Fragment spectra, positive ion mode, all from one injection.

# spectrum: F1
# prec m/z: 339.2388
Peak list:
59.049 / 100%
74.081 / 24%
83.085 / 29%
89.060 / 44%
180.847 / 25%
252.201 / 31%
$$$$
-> Tentative composition C16H35O7+. Confidence 0.73. Retention 260 s. Energy setting: 30.
Possible structures for C16H34O7 [M+H]+ (probability): COCCOCCOCCOCCOCCOCCOC(C)C: 0.20 | COCC(O)COC(C)COC(C)COC(C)COC(C)CO: 0.03 | none of these: 0.77
Peaks: m/z 59.049 C3H7O+ | m/z 83.085 C6H11+ | m/z 89.060 C4H9O2+

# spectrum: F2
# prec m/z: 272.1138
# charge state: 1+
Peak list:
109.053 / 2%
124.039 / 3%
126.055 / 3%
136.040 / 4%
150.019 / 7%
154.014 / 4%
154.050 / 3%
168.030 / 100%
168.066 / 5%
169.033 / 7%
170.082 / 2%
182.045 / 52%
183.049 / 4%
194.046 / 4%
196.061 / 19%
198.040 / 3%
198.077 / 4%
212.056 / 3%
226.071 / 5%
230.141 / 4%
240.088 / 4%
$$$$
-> Ion C12H18NO6+, likely [M+H]+ of C12H17NO6; structure open. Confidence 0.88. Retention 261 s. Energy setting: 30.
Peaks: m/z 136.040 C7H6NO2+ | m/z 154.014 C6H4NO4+ | m/z 168.030 C7H6NO4+ | m/z 168.066 C8H10NO3+ | m/z 182.045 C8H8NO4+ | m/z 196.061 C9H10NO4+ | m/z 226.071 C10H12NO5+ | m/z 240.088 C11H14NO5+

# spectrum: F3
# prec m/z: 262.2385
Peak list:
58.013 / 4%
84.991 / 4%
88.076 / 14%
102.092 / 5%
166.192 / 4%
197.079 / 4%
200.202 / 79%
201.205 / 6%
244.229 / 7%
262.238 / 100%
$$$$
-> Tentatively 2-[2-(2-hydroxyethoxy)ethyl-octylamino]ethanol, CCCCCCCCN(CCO)CCOCCO (C14H31NO3, [M+H]+). Class: Organonitrogen compounds. Confidence 0.58. Retention 261 s. Energy setting: 30.
Possible structures for C14H31NO3 [M+H]+ (probability): 2-[2-(2-hydroxyethoxy)ethyl-octylamino]ethanol, CCCCCCCCN(CCO)CCOCCO: 0.58 | none of these: 0.42
Peaks: m/z 88.076 C4H10NO+ | m/z 102.092 C5H12NO+ | m/z 200.202 C12H26NO+ | m/z 244.229 C14H30NO2+ | m/z 262.238 precursor

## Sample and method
Mass spectrometer: Thermo Orbitrap Exploris 120
Study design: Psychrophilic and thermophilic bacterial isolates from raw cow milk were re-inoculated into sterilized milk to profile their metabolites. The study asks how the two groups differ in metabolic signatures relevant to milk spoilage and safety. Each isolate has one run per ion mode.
Material: sterilized milk culture
Treatment: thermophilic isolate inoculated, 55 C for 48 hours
Strain: isolate FR1
Method: positive ion mode
Group: thermophile
Title: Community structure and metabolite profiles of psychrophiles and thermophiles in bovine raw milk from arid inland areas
